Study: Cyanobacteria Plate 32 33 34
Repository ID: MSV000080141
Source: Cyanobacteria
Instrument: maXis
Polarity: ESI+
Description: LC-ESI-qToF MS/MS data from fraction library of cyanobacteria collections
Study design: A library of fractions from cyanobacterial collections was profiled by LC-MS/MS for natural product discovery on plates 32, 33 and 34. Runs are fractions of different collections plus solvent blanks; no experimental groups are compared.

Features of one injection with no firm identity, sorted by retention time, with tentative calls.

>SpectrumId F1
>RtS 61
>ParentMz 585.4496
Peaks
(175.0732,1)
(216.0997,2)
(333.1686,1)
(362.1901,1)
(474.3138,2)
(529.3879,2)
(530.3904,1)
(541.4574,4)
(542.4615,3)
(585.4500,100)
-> Mass differences fit CO2 to 541.4574, C4H8 to 529.3879. No confident formula. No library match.

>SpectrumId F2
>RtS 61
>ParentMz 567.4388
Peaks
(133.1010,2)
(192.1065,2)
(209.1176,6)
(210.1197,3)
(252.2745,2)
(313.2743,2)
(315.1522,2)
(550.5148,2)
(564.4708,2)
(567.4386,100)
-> Fragments with one fitting formula: 133.1010 C10H13+. No confident formula. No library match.

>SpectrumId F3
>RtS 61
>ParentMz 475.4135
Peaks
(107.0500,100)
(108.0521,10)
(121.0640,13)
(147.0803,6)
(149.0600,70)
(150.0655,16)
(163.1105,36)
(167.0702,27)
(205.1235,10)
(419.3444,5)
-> [M+H]+ of C31H54O3; probably octadecyl 3-(3-tert-butyl-4-hydroxyphenyl)propanoate, CCCCCCCCCCCCCCCCCCOC(=O)CCc1ccc(O)c(C(C)(C)C)c1 or a near isomer. Class: Fatty Acyls.
Structure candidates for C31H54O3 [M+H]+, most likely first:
- octadecyl 3-(3-tert-butyl-4-hydroxyphenyl)propanoate, CCCCCCCCCCCCCCCCCCOC(=O)CCc1ccc(O)c(C(C)(C)C)c1: 70%
- tetradecyl 3-(3,5-ditert-butyl-4-hydroxyphenyl)propanoate, CCCCCCCCCCCCCCOC(=O)CCc1cc(C(C)(C)C)c(O)c(C(C)(C)C)c1: 4%
- not listed: 26%
Assigned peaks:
- 107.0500: C7H7O+
- 121.0640: C8H9O+
- 147.0803: C10H11O+
- 149.0600: C9H9O2+
- 167.0702: C9H11O3+
- 205.1235: C13H17O2+

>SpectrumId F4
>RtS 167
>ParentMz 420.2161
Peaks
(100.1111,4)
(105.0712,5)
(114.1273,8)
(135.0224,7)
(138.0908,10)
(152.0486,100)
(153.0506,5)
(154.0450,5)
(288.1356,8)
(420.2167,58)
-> Fragments with one fitting formula: 114.1273 C7H16N+. Formula candidates: C18H34N3O6S+ (82% of fragment height). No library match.

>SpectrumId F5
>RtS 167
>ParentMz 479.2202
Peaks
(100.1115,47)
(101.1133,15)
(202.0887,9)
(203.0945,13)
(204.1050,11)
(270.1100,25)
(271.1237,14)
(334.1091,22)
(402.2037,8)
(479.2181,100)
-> Fragments with one fitting formula: 100.1115 C6H14N+. No confident formula. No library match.

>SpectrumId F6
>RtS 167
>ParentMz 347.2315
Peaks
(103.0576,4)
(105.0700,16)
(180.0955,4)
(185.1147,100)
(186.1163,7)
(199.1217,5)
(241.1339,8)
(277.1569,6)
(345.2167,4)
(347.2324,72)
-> Tentative composition C20H31N2O3+. This scan alone may not settle the call. Much of the strong signal is not assigned to this ion.

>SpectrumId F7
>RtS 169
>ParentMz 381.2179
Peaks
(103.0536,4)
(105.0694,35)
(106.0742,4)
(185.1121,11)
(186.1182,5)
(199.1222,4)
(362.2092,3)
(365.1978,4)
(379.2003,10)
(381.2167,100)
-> Ion C23H29N2O3+, likely [M+H]+ of C23H28N2O3; structure open.
Assigned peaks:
- 103.0536: C8H7+
- 105.0694: C8H9+
- 199.1222: C13H15N2+ (C10H14O3 lost)
- 365.1978: C23H27NO3+•
- 381.2167: C23H29N2O3+ precursor

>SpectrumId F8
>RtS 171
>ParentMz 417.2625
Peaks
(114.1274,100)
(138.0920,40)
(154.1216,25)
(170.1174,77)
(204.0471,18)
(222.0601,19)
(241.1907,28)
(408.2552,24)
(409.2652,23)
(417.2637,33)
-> Fragments with one fitting formula: 138.0920 C8H12NO+, 114.1274 C7H16N+. No confident formula. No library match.

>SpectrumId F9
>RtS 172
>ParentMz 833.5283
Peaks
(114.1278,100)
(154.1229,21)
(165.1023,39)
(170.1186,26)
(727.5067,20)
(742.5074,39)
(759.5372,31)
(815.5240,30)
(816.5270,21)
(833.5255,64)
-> Fragments with one fitting formula: 170.1186 C9H16NO2+, 154.1229 C9H16NO+, 114.1278 C7H16N+. No confident formula. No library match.

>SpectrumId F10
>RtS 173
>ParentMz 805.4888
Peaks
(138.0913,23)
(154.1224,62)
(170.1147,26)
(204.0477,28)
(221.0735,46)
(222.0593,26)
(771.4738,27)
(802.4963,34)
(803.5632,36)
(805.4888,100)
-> No confident formula. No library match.

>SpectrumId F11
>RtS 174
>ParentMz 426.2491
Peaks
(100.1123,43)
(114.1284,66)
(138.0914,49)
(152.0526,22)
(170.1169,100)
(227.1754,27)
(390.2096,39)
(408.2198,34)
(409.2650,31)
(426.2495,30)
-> Fragments with one fitting formula: 114.1284 C7H16N+, 100.1123 C6H14N+. No confident formula. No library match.

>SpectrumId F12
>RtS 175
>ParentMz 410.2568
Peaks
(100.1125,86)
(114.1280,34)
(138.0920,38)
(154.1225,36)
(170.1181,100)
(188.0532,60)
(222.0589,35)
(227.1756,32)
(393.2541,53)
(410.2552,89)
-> Fragments with one fitting formula: 170.1181 C9H16NO2+, 138.0920 C8H12NO+, 114.1280 C7H16N+, 100.1125 C6H14N+. Formula candidates: C19H40NO6S+ (71% of fragment height). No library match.

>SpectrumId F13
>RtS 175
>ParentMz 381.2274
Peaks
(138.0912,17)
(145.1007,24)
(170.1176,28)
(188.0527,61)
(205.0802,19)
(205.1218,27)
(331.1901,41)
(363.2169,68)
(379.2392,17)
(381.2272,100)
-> Tentative composition C21H33O6+. Another ion of the same compound would help confirm this.
Assigned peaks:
- 145.1007: C11H13+
- 205.1218: C13H17O2+ (C8H16O4 lost)
- 331.1901: C20H27O4+ (CH6O2 lost)
- 363.2169: C21H31O5+ (H2O lost)
- 381.2272: C21H33O6+ precursor

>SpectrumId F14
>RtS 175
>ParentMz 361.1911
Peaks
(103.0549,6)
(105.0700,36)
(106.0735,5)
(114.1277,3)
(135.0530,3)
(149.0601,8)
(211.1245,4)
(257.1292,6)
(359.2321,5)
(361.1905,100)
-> Ion C23H25N2O2+, likely [M+H]+ of C23H24N2O2; structure open.
Assigned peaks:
- 103.0549: C8H7+
- 105.0700: C8H9+
- 114.1277: C7H16N+
- 149.0601: C9H9O2+
- 257.1292: C15H17N2O2+ (C8H8 lost)
- 361.1905: C23H25N2O2+ precursor

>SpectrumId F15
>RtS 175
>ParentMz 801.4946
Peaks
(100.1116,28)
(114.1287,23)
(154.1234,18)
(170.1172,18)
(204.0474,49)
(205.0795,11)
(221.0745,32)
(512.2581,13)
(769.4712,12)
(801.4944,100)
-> Fragments with one fitting formula: 154.1234 C9H16NO+, 114.1287 C7H16N+, 100.1116 C6H14N+. No confident formula. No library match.

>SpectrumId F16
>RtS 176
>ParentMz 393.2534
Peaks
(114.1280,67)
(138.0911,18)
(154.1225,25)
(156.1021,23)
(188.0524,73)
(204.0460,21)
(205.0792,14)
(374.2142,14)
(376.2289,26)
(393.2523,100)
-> Fragments with one fitting formula: 114.1280 C7H16N+. No confident formula. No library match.

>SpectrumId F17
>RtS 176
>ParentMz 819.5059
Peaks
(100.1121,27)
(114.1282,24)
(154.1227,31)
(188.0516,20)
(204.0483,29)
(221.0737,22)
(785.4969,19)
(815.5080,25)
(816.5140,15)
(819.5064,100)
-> Fragments with one fitting formula: 114.1282 C7H16N+, 100.1121 C6H14N+. No confident formula. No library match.

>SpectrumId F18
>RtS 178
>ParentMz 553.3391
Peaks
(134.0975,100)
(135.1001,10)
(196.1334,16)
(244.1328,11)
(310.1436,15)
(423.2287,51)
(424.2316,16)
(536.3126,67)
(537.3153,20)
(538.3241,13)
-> Ion C31H45N4O5+, likely [M+NH4]+ of C31H41N3O5; structure open. Class: Peptidomimetics.
Assigned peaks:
- 196.1334: C11H18NO2+
- 244.1328: C15H18NO2+
- 310.1436: C19H20NO3+
- 536.3126: C31H42N3O5+ (NH3 lost)

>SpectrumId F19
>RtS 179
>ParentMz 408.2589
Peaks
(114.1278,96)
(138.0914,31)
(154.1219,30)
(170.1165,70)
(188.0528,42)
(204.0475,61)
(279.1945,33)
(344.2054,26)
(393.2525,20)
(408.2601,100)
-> Fragments with one fitting formula: 114.1278 C7H16N+. Formula candidates: C23H38NO3S+ (66% of fragment height). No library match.

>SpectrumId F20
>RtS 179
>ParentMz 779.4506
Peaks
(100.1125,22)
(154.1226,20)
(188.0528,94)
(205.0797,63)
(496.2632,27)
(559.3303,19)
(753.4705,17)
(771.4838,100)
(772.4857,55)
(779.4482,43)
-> Ion C40H64N6NaO6S+, likely [M+Na]+ of C40H64N6O6S; structure open. Another ion of the same compound would help confirm this.
Assigned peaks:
- 100.1125: C6H14N+
- 154.1226: C9H16NO+
- 779.4482: C40H64N6NaO6S+ precursor

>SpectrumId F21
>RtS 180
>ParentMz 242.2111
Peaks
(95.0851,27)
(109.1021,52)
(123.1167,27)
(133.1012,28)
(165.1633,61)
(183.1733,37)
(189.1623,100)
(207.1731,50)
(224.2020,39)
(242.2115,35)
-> Ion C14H28NO2+, likely [M+H]+ of C14H27NO2; structure open.
Assigned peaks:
- 95.0851: C7H11+ (C7H17NO2 lost)
- 109.1021: C8H13+ (C6H15NO2 lost)
- 123.1167: C9H15+ (C5H13NO2 lost)
- 133.1012: C10H13+ (C4H15NO2 lost)
- 165.1633: C12H21+ (C2H7NO2 lost)
- 183.1733: C12H23O+ (C2H5NO lost)
- 207.1731: C14H23O+ (H2O + NH3 lost)
- 224.2020: C14H26NO+ (H2O lost)
- 242.2115: C14H28NO2+ precursor

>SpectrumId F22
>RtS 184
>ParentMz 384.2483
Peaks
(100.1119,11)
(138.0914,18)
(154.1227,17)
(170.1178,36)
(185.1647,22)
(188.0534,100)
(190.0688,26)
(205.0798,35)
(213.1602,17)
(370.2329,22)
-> Tentative composition C22H35NNaO3+. Another ion of the same compound would help confirm this. Much of the strong signal is not assigned to this ion.

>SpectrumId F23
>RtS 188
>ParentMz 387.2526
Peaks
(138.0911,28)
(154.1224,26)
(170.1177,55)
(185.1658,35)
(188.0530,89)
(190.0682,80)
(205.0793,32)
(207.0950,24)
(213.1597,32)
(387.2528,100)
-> No confident formula. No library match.

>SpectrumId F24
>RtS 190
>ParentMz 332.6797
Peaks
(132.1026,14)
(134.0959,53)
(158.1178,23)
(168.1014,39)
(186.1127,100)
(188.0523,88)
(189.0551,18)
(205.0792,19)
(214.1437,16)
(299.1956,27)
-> Fragments with one fitting formula: 132.1026 C6H14NO2+. No confident formula. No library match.

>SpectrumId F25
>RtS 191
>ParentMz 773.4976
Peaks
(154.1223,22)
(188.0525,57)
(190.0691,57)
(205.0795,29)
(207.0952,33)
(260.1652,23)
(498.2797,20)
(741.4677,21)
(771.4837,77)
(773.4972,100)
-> Mass differences fit CH4O to 741.4677. No confident formula. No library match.

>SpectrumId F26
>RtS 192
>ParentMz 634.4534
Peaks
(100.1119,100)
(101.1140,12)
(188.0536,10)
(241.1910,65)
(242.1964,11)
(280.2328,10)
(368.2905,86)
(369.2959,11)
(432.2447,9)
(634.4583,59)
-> Fragments with one fitting formula: 100.1119 C6H14N+. No confident formula. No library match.

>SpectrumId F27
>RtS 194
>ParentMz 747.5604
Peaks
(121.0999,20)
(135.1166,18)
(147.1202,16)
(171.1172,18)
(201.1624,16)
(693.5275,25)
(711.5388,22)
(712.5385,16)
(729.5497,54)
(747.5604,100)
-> Mass differences fit H2O to 729.5497, 2 H2O to 711.5388, 3 H2O to 693.5275. Fragments with one fitting formula: 171.1172 C13H15+, 135.1166 C10H15+. No confident formula. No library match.

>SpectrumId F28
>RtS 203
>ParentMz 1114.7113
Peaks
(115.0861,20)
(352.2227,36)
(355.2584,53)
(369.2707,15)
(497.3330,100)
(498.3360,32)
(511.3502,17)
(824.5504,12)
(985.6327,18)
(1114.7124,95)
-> Fragments with one fitting formula: 115.0861 C5H11N2O+. No confident formula. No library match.

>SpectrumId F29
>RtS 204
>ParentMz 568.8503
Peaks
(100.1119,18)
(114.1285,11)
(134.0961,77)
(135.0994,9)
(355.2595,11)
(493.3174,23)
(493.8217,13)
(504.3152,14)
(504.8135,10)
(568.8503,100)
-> Fragments with one fitting formula: 134.0961 C9H12N+, 114.1285 C7H16N+, 100.1119 C6H14N+. No confident formula. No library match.

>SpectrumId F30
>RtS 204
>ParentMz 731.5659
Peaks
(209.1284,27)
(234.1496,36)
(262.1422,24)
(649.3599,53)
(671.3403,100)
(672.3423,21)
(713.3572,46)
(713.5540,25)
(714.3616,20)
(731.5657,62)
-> Mass differences fit H2O to 713.5540. No confident formula. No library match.

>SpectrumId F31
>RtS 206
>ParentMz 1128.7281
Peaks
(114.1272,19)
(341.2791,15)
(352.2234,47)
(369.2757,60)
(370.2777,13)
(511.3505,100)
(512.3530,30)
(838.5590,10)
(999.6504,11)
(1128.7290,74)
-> Fragments with one fitting formula: 114.1272 C7H16N+. No confident formula. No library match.

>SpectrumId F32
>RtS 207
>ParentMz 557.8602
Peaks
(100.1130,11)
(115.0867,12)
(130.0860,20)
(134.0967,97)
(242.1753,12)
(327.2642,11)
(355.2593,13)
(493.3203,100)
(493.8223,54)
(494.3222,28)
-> Fragments with one fitting formula: 134.0967 C9H12N+, 115.0867 C5H11N2O+, 100.1130 C6H14N+. No confident formula. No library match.

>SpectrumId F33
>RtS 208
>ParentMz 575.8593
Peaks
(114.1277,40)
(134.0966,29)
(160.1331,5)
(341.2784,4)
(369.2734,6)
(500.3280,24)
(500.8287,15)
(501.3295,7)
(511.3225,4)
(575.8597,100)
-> Mass differences fit C2H5NO2 to 500.8287. Fragments with one fitting formula: 134.0966 C9H12N+, 114.1277 C7H16N+. No confident formula. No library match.

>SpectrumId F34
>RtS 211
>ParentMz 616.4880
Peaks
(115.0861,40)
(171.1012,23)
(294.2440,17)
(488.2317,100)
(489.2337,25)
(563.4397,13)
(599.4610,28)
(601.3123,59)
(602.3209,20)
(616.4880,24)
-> Mass differences fit NH3 to 599.4610. Fragments with one fitting formula: 115.0861 C5H11N2O+. No confident formula. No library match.
